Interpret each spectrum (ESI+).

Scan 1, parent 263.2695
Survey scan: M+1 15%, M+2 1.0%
98.976 172,
104.993 38,
116.986 65,
119.019 58,
132.138 999 <C7H18NO+>,
133.142 62,
142.035 32,
146.154 174 <C8H20NO+>,
147.157 26,
149.023 33,
160.046 96,
161.065 52,
164.930 25,
168.098 26,
176.983 30,
179.076 32,
215.778 22,
227.789 22,
261.132 42
ID: Likely formula C7H17NO ([2M+H]+, ion C14H35N2O2+). Another ion of the same compound would help confirm this. (p = 0.71). Retention time: 4.8 min. CE 30.

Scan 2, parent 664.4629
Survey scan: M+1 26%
57.071 715 <C4H9+>,
79.108 642,
123.982 726,
133.086 999 <C6H13O3+>,
306.243 662 <C19H32NO2+>,
350.810 730,
376.408 645,
463.495 659
ID: Tentative composition C34H66NO11+. (p = 0.57). Retention time: 4.7 min. CE 30.

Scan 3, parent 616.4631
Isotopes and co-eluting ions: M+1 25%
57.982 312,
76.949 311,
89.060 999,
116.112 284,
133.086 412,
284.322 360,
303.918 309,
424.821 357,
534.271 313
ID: Tentative composition C30H66NO11+. Much of the strong signal is not assigned to this ion. Retention time: 4.7 min. CE 30.

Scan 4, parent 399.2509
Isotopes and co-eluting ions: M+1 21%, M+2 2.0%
55.055 246 <C4H7+>,
57.071 999 <C4H9+>,
59.061 754,
71.086 717 <C5H11+>,
77.018 255,
88.113 929,
89.060 671 <C4H9O2+>,
92.074 346,
101.096 457 <C6H13O+>,
133.086 340 <C6H13O3+>,
199.073 606 <C6H16O5P+>,
336.212 356,
344.690 327,
385.391 312
ID: [M+H]+ of C18H39O7P; best candidate, uncertain: Tri(butoxyethyl)phosphate, CCCCOCCOP(=O)(OCCOCCCC)OCCOCCCC. This scan alone may not settle the call. (p = 0.61). Retention time: 5.0 min. CE 30.
Candidates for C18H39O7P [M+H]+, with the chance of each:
Tri(butoxyethyl)phosphate, CCCCOCCOP(=O)(OCCOCCCC)OCCOCCCC (61%)
2-[2-(2-dodecoxyethoxy)ethoxy]ethyl dihydrogen phosphate, CCCCCCCCCCCCOCCOCCOCCOP(=O)(O)O (3%)
other (36%)

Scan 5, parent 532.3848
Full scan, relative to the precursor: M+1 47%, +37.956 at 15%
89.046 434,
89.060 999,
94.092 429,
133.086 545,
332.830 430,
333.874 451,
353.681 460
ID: Tentative composition C28H54NO8+. This scan alone may not settle the call. Retention time: 4.9 min. CE 30.

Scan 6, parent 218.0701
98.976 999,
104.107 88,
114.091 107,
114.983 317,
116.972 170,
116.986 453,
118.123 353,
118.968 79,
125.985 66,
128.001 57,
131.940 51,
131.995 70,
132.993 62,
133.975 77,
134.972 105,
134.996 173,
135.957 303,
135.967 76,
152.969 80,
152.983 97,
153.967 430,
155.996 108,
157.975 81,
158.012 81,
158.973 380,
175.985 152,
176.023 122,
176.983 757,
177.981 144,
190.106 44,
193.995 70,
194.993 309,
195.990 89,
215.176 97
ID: Low-mass fragments fit 114.091 C6H12NO+. The spectrum may be mixed. Retention time: 4.7 min. CE 30.

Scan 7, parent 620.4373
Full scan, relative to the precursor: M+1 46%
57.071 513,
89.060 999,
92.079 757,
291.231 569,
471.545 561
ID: Tentative composition C32H62NO10+. This scan alone may not settle the call. Retention time: 4.8 min. CE 30.

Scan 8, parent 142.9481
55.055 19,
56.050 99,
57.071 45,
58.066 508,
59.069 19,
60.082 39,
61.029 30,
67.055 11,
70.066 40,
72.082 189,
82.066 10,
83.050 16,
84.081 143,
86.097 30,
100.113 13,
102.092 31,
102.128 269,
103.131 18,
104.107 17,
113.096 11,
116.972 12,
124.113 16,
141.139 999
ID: No annotation. The spectrum may be mixed. Retention time: 4.7 min. CE 30.

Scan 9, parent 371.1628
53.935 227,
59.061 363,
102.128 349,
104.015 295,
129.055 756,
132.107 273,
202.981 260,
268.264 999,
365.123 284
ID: Low-mass fragments fit 129.055 C6H9O3+, 102.128 C6H16N+, 59.061 C2H7N2+. The spectrum may be mixed. Retention time: 4.8 min. CE 30.

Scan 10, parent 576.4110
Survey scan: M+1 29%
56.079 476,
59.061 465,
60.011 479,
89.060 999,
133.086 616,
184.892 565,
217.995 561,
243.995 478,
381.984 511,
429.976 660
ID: Tentative composition C30H58NO9+. This scan alone may not settle the call. Much of the strong signal is not assigned to this ion. Retention time: 4.9 min. CE 30.

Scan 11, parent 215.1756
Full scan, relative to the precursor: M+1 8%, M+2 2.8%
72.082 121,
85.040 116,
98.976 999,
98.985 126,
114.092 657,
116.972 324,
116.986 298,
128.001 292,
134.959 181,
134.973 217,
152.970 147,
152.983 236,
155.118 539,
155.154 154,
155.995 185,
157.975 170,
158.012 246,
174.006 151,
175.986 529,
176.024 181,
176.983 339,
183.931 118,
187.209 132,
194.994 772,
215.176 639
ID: Tentative composition C11H23N2O2+. The call may need more than this one scan. Much of the strong signal is not assigned to this ion. Retention time: 4.9 min. CE 30.

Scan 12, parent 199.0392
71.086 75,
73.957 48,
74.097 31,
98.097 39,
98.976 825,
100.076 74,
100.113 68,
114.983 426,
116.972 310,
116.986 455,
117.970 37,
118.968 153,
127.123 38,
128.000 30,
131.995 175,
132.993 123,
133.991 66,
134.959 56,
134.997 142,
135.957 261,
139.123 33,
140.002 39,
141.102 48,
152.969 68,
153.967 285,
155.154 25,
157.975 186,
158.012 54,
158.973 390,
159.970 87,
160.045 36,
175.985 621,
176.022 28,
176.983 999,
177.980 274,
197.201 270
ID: Likely inorganic or metal-containing ion. (p = 0.80) The spectrum may be mixed. Retention time: 4.7 min. CE 30.

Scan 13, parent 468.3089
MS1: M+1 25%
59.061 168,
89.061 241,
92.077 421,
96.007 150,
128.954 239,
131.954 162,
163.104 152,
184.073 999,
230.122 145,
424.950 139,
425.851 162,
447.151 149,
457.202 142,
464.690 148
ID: Tentative composition C22H47NO7P+. Much of the strong signal is not assigned to this ion. Retention time: 4.8 min. CE 30.

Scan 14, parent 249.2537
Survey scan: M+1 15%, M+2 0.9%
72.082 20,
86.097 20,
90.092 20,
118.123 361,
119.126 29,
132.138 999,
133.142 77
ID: Low-mass fragments fit 132.138 C7H18NO+, 118.123 C6H16NO+. Retention time: 5.1 min. CE 30.

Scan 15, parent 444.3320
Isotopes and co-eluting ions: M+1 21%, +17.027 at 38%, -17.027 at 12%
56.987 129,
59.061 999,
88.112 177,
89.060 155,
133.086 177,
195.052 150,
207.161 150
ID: Low-mass fragments fit 133.086 C6H13O3+, 89.060 C4H9O2+, 88.112 C5H14N+. Retention time: 5.1 min. CE 30.

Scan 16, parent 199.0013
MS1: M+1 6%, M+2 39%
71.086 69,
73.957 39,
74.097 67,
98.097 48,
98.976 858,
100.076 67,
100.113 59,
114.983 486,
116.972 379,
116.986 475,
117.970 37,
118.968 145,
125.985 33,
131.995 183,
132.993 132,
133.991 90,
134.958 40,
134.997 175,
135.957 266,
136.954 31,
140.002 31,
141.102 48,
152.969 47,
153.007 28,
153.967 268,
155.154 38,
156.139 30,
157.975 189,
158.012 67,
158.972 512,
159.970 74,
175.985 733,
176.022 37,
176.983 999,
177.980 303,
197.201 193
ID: Likely inorganic or metal-containing ion. (p = 0.80). Retention time: 4.5 min. CE 30.

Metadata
Organism or sample type: Homo sapiens
Instrument: Thermo Q Exactive Orbitrap
Study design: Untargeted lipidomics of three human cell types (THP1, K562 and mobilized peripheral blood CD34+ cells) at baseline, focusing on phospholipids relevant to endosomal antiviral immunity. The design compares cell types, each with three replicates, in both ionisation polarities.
Material: cultured cells
Genotype: IFITM3 overexpression
Strain: K562
Run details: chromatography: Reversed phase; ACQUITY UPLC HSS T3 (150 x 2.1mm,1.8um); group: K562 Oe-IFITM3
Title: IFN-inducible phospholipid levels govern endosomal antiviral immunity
